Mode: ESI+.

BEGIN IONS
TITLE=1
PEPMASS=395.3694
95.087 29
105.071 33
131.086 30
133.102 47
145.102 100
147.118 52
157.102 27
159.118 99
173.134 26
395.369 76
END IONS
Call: Likely formula C29H50O2 ([M+H-2H2O]+, ion C29H47+). Confidence 0.90. Observed at 9.1 min.
Assigned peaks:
395.369: C29H47+ (precursor)
173.134: C13H17+
159.118: C12H15+
157.102: C12H13+
147.118: C11H15+
145.102: C11H13+
133.102: C10H13+
131.086: C10H11+
105.071: C8H9+
95.087: C7H11+

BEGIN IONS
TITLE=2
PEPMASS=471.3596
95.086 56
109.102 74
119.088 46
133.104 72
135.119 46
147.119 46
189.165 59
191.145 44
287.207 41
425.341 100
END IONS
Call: By mass alone: 135.119 C10H15+, 109.102 C8H13+. Observed at 8.3 min.

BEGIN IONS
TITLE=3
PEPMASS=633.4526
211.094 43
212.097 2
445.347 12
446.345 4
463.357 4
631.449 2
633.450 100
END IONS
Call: Likely formula C39H62O5 ([M+Na]+, ion C39H62NaO5+). Another ion of the same compound would help confirm this. Confidence 0.83. Observed at 9.5 min.

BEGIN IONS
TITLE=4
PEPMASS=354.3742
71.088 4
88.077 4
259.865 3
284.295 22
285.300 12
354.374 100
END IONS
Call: Likely amylamine-C18:0, CCCCCCCCCCCCCCCCCC(=O)NCCCCC or a close isomer (C23H47NO, [M+H]+). Confidence 0.81. Observed at 9.4 min.
Assigned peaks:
354.374: C23H48NO+ (precursor)
284.295: C18H38NO+
88.077: C4H10NO+
Structure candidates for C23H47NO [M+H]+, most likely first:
amylamine-C18:0, CCCCCCCCCCCCCCCCCC(=O)NCCCCC 0.26
N-(3-methylbutyl)octadecanamide, CCCCCCCCCCCCCCCCCC(=O)NCCC(C)C 0.05
something else 0.69

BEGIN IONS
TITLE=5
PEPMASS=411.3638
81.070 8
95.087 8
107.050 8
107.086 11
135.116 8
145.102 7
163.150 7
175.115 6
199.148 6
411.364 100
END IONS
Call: Tentative composition C29H47O+. Confidence 0.76. Observed at 10.0 min.
Assigned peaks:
411.364: C29H47O+ (precursor)
199.148: C15H19+
145.102: C11H13+
135.116: C10H15+
107.086: C8H11+
107.050: C7H7O+
95.087: C7H11+
81.070: C6H9+

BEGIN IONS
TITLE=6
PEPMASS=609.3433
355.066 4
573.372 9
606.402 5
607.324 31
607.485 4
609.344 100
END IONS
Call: Likely siloxane background ion. This scan alone may not settle the call. Confidence 0.93. Observed at 9.0 min.

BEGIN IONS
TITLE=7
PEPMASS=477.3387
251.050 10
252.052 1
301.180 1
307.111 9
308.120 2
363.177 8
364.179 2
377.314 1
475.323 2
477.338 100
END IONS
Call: Tentative composition C30H46NaO3+. Another ion of the same compound would help confirm this. Observed at 7.9 min.

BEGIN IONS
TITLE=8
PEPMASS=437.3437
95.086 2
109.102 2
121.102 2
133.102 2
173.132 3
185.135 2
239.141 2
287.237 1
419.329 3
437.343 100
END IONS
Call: Tentative composition C30H45O2+. Confidence 0.79. Observed at 8.8 min.
Assigned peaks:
437.343: C30H45O2+ (precursor)
419.329: C30H43O+
287.237: C20H31O+
239.141: C17H19O+
173.132: C13H17+
133.102: C10H13+
121.102: C9H13+
109.102: C8H13+
95.086: C7H11+

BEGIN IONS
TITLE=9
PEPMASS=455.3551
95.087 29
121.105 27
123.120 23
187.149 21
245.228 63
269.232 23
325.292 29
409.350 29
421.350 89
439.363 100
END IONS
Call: Tentative composition C30H47O3+. This scan alone may not settle the call. Confidence 0.80. Observed at 7.8 min.
Assigned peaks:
409.350: C29H45O+
325.292: C24H37+
245.228: C18H29+
187.149: C14H19+
95.087: C7H11+
Structure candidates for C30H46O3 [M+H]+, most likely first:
Moronic acid, CC1(C)C=C2C3CCC4C5(C)CCC(=O)C(C)(C)C5CCC4(C)C3(C)CCC2(C(=O)O)CC1 0.05
Elemonic acid, CC(C)=CCCC(C(=O)O)C1CCC2(C)C3=C(CCC12C)C1(C)CCC(=O)C(C)(C)C1CC3 0.03
oleanonic acid, CC1(C)CCC2(C(=O)O)CCC3(C)C(=CCC4C5(C)CCC(=O)C(C)(C)C5CCC43C)C2C1 0.03
something else 0.89

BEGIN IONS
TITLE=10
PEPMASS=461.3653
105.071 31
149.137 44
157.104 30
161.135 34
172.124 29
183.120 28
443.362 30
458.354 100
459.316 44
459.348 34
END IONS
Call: Tentative composition C29H49O4+. This scan alone may not settle the call. Observed at 7.8 min.

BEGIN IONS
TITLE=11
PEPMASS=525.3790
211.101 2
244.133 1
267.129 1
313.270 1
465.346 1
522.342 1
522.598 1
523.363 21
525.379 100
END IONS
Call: Tentative composition C28H54NaO7+. This scan alone may not settle the call. Observed at 8.4 min.

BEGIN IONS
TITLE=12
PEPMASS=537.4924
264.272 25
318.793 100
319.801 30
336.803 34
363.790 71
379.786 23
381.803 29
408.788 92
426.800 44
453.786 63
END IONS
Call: Unknown. Observed at 10.4 min.

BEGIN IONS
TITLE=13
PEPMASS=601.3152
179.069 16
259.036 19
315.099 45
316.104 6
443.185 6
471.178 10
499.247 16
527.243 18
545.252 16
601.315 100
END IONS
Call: Likely formula C28H51O10P ([M+Na]+, ion C28H51NaO10P+). This scan alone may not settle the call. Confidence 0.77. Observed at 8.1 min.
Assigned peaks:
601.315: C28H51NaO10P+ (precursor)
545.252: C24H43NaO10P+
527.243: C24H41NaO9P+
471.178: C20H33NaO9P+

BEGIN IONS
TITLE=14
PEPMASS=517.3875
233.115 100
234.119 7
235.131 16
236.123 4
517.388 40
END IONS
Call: Likely formula C30H54O5 ([M+Na]+, ion C30H54NaO5+). This scan alone may not settle the call. Confidence 0.82. Observed at 9.6 min.

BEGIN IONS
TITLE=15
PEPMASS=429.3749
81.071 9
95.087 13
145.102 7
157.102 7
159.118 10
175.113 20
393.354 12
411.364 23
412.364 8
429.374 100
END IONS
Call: [M+H]+ of C29H48O2; a weak lead is CCC(CCC(C)C1CCC2C3C(=O)C=C4CC(O)CCC4(C)C3CCC12C)C(C)C or something close to it. Class: Steroids and steroid derivatives. Confidence 0.51. Observed at 9.3 min.
Assigned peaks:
429.374: C29H49O2+ (precursor)
411.364: C29H47O+
393.354: C29H45+
175.113: C12H15O+
159.118: C12H15+
157.102: C12H13+
145.102: C11H13+
95.087: C7H11+
81.071: C6H9+
Structure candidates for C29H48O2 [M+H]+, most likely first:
CCC(CCC(C)C1CCC2C3C(=O)C=C4CC(O)CCC4(C)C3CCC12C)C(C)C 0.24
6alpha-hydroxystigmast-4-en-3-one, CCC(CCC(C)C1CCC2C3CC(O)C4=CC(=O)CCC4(C)C3CCC12C)C(C)C 0.10
CCC(CCC(C)C1CCC2C3C(C=O)=C4CC(O)CCC4(C)C3CCC12C)C(C)C 0.05
something else 0.61

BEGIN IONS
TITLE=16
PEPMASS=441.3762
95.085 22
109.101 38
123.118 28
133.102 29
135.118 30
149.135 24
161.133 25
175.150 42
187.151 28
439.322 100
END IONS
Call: By mass alone: 135.118 C10H15+, 123.118 C9H15+. Observed at 8.2 min.

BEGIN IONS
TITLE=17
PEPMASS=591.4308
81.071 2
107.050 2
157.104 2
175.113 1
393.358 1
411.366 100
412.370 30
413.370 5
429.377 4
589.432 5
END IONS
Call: Tentative composition C35H59O7+. This scan alone may not settle the call. Confidence 0.62. Observed at 7.8 min.
Assigned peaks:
411.366: C29H47O+
Structure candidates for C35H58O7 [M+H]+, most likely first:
CCC(CCC(C)C1CCC2C3C(=O)C=C4CC(OC5OC(CO)C(O)C(O)C5O)CCC4(C)C3CCC12C)C(C)C 0.24
something else 0.76

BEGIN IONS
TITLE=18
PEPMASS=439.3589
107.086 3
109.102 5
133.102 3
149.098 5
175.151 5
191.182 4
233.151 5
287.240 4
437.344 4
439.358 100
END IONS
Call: Composition C30H47O2+; not identified further. Confidence 0.98. Observed at 8.9 min.
Assigned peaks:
439.358: C30H47O2+ (precursor)
287.240: C20H31O+
191.182: C14H23+
133.102: C10H13+
109.102: C8H13+
107.086: C8H11+

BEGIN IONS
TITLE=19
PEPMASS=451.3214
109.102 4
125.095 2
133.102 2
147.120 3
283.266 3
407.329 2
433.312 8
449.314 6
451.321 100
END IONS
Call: Losses from the precursor: H2O to 433.312, CO2 to 407.329. By mass alone: 109.102 C8H13+. Observed at 8.3 min.

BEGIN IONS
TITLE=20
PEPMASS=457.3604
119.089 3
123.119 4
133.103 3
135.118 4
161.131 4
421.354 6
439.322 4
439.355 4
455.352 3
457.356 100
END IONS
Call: Tentative composition C30H47O3+. What was isolated is the M+2 isotope of that ion. Confidence 0.62. Observed at 8.0 min.

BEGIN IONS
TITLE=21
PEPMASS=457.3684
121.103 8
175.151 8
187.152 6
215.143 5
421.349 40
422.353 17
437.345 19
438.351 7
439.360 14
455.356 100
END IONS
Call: Tentative composition C30H49O3+. This scan alone may not settle the call. Observed at 7.9 min.

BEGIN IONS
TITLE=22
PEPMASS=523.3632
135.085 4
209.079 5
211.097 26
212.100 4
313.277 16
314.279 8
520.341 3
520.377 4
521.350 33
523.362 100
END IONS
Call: Composition C28H52NaO7+; not identified further. Confidence 1.00. Observed at 8.4 min.
Assigned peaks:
523.362: C28H52NaO7+ (precursor)
313.277: C19H37O3+

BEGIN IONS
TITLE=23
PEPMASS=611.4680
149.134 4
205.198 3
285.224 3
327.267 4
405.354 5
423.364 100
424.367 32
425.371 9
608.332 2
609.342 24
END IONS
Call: Likely formula C39H62O5 ([M+H]+, ion C39H63O5+). Class: Prenol lipids. Confidence 0.87. Observed at 9.5 min.
Assigned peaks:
423.364: C30H47O+

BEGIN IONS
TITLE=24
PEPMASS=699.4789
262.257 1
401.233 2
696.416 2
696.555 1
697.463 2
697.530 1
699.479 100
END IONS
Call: Tentative composition C40H68NaO8+. This scan alone may not settle the call. Observed at 8.9 min.

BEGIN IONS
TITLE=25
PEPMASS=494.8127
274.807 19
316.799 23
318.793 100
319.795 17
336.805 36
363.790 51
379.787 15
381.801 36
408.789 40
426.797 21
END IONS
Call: Likely inorganic or metal-containing ion. Confidence 0.80. Observed at 10.2 min.

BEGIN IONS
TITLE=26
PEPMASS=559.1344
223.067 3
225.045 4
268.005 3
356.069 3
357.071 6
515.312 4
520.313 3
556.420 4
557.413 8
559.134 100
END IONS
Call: Likely siloxane background ion. This scan alone may not settle the call. Confidence 0.92. Observed at 8.3 min.

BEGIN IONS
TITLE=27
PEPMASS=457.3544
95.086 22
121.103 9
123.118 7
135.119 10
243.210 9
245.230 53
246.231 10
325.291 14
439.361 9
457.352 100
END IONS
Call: By mass alone: 123.118 C9H15+. Observed at 7.8 min.

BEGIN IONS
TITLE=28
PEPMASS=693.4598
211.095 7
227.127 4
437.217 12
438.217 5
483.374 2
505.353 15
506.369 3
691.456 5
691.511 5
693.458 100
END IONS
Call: Tentative composition C37H66NaO10+. Observed at 8.9 min.
Assigned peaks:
693.458: C37H66NaO10+ (precursor)
483.374: C28H51O6+
437.217: C21H34NaO8+

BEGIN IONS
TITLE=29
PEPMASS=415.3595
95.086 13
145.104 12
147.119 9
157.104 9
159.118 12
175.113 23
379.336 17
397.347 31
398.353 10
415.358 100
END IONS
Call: Likely formula C28H46O2 ([M+H]+, ion C28H47O2+). Confidence 0.89. Observed at 9.0 min.
Assigned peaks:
415.358: C28H47O2+ (precursor)
397.347: C28H45O+
379.336: C28H43+
175.113: C12H15O+
159.118: C12H15+
147.119: C11H15+
95.086: C7H11+
Structure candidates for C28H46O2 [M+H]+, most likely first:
CC(C)C(C)CCC(C)C1CCC2C3C(C=O)=C4CC(O)CCC4(C)C3CCC12C 0.14
7-Ketocampesterol, CC(C)C(C)CCC(C)C1CCC2C3C(=O)C=C4CC(O)CCC4(C)C3CCC12C 0.08
CC(CCCC(C)(C)C)C1CCC2C3C(=O)C=C4CC(O)CCC4(C)C3CCC12C 0.05
CCC(CCCC1CCC2C3C(=O)C=C4CC(O)CCC4(C)C3CCC12C)C(C)C 0.05
something else 0.68

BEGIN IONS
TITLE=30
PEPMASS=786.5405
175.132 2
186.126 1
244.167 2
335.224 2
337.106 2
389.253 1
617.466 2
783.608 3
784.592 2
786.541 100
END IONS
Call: Tentative composition C44H78NNaO7P+. Another ion of the same compound would help confirm this. Confidence 0.74. Observed at 9.5 min.
Assigned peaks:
786.541: C44H78NNaO7P+ (precursor)
186.126: C11H17NNa+
175.132: C9H19O3+

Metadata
Organism: Homo sapiens
Instrument: maXis
This injection: method: C18 RP-UHPLC, positive, Bruker maXis Impact; clinical group: pregnant; treatment: before probiotic supplement; material: rectal swab
Study: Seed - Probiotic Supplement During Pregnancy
